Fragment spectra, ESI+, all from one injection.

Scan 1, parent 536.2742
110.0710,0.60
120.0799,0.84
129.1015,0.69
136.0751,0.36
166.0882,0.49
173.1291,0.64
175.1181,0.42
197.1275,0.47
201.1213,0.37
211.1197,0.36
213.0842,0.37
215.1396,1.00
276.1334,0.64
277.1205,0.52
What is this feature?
Formula: undetermined. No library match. RT 4.0 min.

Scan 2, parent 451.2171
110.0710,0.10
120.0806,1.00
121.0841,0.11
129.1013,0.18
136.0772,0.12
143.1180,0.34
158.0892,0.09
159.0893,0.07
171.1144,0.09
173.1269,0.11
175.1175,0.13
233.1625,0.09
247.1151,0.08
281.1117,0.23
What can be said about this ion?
C21H31N4O7+; most likely C21H30N4O7 as [M+H]+. No structure assigned. RT 3.9 min.
Annotated peaks: m/z 110.0710 C5H8N3+; m/z 143.1180 C7H15N2O+; m/z 173.1269 C8H17N2O2+; m/z 175.1175 C6H15N4O2+

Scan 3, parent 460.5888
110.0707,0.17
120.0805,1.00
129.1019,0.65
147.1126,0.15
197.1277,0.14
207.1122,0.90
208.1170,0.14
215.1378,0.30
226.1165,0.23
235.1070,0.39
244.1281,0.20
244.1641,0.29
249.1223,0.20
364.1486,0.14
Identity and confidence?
Formula: undetermined. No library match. RT 4.7 min.

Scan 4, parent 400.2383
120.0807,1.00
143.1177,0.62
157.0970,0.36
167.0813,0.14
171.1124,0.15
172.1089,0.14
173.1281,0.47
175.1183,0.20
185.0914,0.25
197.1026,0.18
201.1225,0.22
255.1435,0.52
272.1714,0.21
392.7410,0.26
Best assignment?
Formula: undetermined. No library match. RT 4.0 min.

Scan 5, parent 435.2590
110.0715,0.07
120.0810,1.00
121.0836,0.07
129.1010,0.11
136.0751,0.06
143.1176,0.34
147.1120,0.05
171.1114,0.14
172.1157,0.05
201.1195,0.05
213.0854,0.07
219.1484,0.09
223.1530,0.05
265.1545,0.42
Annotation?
Ion formula probably C22H35N4O5+. RT 3.8 min.
Annotated peaks: m/z 110.0715 C5H8N3+; m/z 136.0751 C8H10NO+; m/z 143.1176 C7H15N2O+; m/z 147.1120 C6H15N2O2+; m/z 171.1114 C8H15N2O2+; m/z 213.0854 C9H13N2O4+; m/z 219.1484 C13H19N2O+; m/z 223.1530 C10H23O5+; m/z 265.1545 C14H21N2O3+ (loss of C8H14N2O2)

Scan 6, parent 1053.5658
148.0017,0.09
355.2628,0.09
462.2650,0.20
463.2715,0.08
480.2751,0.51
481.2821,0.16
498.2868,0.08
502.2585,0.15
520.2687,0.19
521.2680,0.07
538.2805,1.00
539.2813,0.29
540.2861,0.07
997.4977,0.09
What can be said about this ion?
The ion is C52H90N2NaO14S2+. Much of the strong signal is not assigned to this ion. RT 5.0 min.

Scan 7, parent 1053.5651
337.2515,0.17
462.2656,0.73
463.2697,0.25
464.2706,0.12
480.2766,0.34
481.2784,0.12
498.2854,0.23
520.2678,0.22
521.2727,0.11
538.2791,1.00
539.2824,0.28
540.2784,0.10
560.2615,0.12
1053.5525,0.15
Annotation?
The ion is C52H90N2NaO14S2+. RT 5.6 min.

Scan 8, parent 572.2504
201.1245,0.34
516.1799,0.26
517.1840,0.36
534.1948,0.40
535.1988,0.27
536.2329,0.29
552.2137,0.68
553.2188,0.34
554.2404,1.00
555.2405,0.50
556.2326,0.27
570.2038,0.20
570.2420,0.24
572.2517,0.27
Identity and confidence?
Precursor loses H2O to 554.2404, 2 H2O to 536.2329. Formula: undetermined. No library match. RT 5.1 min.

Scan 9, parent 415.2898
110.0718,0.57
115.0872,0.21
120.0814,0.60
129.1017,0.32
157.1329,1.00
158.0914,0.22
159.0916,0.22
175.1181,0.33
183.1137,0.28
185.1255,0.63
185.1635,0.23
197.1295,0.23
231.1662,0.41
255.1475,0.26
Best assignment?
By mass alone: 115.0872 C5H11N2O+. Formula: undetermined. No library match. RT 4.2 min.

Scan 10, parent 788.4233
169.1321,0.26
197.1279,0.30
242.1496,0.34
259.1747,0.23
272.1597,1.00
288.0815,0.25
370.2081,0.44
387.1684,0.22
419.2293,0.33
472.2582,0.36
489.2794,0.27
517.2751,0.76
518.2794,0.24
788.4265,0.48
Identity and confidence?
Ion formula probably C37H58N9O10+. RT 4.6 min.
Annotated peaks: m/z 197.1279 C10H17N2O2+; m/z 242.1496 C11H20N3O3+; m/z 788.4265 precursor

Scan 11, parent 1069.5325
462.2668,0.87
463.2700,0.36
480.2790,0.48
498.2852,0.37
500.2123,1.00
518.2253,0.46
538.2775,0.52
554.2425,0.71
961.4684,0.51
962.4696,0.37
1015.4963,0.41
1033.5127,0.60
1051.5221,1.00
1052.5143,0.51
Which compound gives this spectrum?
Precursor loses NH3 to 1052.5143, H2O to 1051.5221, 2 H2O to 1033.5127, 3 H2O to 1015.4963. Formula: undetermined. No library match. RT 5.6 min.

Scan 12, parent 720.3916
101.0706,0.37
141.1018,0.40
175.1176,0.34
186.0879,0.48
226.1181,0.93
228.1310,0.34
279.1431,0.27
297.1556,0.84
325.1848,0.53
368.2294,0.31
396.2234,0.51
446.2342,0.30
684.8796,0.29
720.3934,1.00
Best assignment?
By mass alone: 101.0706 C4H9N2O+. Formula: undetermined. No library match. RT 3.8 min.

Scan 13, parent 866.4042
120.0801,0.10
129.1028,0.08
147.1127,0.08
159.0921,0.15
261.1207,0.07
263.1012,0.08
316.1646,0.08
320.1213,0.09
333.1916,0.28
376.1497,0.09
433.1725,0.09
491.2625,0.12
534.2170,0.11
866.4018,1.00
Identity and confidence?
Ion formula probably C41H56N9O12+. RT 4.3 min.
Annotated peaks: m/z 147.1127 C6H15N2O2+; m/z 159.0921 C10H11N2+; m/z 866.4018 precursor

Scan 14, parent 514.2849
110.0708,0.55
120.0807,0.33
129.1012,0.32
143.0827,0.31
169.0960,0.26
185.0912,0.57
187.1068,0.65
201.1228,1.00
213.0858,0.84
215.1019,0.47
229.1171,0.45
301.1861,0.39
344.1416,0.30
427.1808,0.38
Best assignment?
Formula: undetermined. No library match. RT 4.7 min.

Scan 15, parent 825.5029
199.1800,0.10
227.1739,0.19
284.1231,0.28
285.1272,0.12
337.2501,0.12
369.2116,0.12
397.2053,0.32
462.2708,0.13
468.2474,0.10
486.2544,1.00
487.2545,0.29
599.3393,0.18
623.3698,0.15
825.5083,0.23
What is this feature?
Ion formula probably C39H69N8O11+. RT 5.1 min.
Annotated peaks: m/z 199.1800 C11H23N2O+; m/z 825.5083 precursor

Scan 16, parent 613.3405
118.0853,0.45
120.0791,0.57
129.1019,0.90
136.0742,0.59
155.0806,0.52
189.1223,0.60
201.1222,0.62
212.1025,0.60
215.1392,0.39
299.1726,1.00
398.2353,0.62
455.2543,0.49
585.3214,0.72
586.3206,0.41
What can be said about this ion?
By mass alone: 118.0853 C5H12NO2+. Formula: undetermined. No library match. RT 4.1 min.

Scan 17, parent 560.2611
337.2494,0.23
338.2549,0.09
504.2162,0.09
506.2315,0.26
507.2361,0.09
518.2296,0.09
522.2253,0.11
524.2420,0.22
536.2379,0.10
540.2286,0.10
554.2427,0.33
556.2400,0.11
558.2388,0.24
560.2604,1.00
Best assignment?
Precursor loses 2 H2O to 524.2420, 3 H2O to 506.2315. Formula: undetermined. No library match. RT 5.7 min.

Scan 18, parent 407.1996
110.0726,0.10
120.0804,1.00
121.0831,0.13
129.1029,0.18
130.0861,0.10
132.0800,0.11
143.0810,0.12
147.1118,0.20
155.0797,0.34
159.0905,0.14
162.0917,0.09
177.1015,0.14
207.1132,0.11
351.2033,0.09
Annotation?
By mass alone: 147.1118 C6H15N2O2+. Formula: undetermined. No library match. RT 4.3 min.

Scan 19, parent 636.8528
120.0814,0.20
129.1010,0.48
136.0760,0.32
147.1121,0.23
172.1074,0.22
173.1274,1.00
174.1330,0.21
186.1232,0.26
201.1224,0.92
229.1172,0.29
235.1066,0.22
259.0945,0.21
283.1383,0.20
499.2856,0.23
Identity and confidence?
Formula: undetermined. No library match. RT 4.3 min.

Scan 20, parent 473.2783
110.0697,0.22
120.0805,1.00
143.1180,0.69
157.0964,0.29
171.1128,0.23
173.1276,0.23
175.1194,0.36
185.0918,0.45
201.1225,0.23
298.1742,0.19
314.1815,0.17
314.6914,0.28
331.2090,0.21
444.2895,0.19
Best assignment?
Formula: undetermined. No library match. RT 4.2 min.

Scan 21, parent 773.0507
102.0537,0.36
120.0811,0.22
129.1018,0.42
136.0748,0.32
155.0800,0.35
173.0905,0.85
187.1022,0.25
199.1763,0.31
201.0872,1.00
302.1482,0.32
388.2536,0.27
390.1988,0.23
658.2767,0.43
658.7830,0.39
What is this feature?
By mass alone: 102.0537 C4H8NO2+. Formula: undetermined. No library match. RT 4.8 min.

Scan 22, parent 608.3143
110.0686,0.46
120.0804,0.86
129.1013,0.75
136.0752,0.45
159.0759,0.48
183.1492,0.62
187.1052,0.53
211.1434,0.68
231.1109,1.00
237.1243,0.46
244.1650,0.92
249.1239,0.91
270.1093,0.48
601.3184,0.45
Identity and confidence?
Formula: undetermined. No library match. RT 3.9 min.

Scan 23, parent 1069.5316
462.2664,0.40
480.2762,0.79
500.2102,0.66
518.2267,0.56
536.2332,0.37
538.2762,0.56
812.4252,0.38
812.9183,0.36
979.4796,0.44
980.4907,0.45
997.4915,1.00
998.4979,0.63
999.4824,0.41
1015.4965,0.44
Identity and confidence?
Precursor loses 3 H2O to 1015.4965. Formula: undetermined. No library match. RT 5.0 min.

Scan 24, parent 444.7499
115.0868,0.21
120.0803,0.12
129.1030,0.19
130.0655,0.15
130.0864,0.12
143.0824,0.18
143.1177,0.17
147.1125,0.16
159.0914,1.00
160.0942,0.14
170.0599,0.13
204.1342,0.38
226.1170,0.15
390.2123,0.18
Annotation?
By mass alone: 130.0655 C9H8N+, 115.0868 C5H11N2O+. Formula: undetermined. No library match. RT 3.8 min.

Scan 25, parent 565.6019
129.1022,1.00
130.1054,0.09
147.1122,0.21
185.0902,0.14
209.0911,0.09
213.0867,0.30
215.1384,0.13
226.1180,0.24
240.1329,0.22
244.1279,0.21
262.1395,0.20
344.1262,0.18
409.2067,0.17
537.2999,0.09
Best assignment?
Formula: undetermined. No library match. RT 4.0 min.

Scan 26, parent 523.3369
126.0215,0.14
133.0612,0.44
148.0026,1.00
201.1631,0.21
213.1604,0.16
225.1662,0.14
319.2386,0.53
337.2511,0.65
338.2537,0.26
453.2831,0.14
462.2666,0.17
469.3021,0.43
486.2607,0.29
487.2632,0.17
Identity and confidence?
[M+H]+ of C28H46N2O7; probably Asn-CA, CC(CCC(=O)NC(CC(N)=O)C(=O)O)C1CCC2C3C(O)CC4CC(O)CCC4(C)C3CC(O)C12C or a near isomer. RT 5.8 min.
Annotated peaks: m/z 133.0612 C4H9N2O3+; m/z 201.1631 C15H21+; m/z 213.1604 C11H21N2O2+; m/z 319.2386 C19H31N2O2+; m/z 337.2511 C19H33N2O3+ (loss of C9H14O4); m/z 453.2831 C25H41O7+ (loss of C3H6N2)
Candidates, with the chance of each: Asn-CA, CC(CCC(=O)NC(CC(N)=O)C(=O)O)C1CCC2C3C(O)CC4CC(O)CCC4(C)C3CC(O)C12C as [M+H]+ (31%); CC(CCC(=O)On1c(O)ccc1O)C1CCC2C3C(O)CC4CC(O)CCC4(C)C3CC(O)C12C as [M+NH4]+ (4%); not listed (65%)

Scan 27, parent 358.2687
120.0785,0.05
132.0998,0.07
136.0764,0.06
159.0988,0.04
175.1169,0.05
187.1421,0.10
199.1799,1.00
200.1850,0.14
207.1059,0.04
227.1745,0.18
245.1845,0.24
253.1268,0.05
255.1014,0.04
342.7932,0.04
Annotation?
C18H36N3O4+; most likely C18H35N3O4 as [M+H]+. No structure assigned. RT 4.4 min.
Annotated peaks: m/z 136.0764 C8H10NO+; m/z 199.1799 C11H23N2O+ (loss of C7H13NO3); m/z 227.1745 C12H23N2O2+ (loss of C6H13NO2); m/z 245.1845 C12H25N2O3+ (loss of C6H11NO)
Candidates for C18H35N3O4 [M+H]+, with the chance of each: Leu-leu-leu, CC(C)CC(N)C(=O)NC(CC(C)C)C(=O)NC(CC(C)C)C(=O)O (17%); Ile-Ile-Ile, CCC(C)C(N)C(=O)NC(C(=O)NC(C(=O)O)C(C)CC)C(C)CC (3%); not listed (80%)

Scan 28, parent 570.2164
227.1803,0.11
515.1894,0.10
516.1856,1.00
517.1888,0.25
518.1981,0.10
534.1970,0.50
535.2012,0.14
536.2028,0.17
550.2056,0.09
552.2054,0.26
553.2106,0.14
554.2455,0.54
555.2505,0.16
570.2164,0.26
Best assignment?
Precursor loses H2O to 552.2054, 2 H2O to 534.1970, 3 H2O to 516.1856. Formula: undetermined. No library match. RT 5.8 min.

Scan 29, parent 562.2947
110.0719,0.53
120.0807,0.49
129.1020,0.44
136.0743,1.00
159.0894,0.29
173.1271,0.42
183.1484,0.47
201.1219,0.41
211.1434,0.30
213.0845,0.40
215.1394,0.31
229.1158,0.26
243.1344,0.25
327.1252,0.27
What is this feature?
Formula: undetermined. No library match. RT 4.2 min.

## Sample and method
Organism or sample type: Mus musculus
MS platform: maXis
Study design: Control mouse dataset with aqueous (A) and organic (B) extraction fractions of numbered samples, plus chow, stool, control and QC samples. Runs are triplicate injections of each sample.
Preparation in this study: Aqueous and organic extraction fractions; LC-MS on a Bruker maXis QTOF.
Extract: aqueous
Study: Mouse dataset
Repository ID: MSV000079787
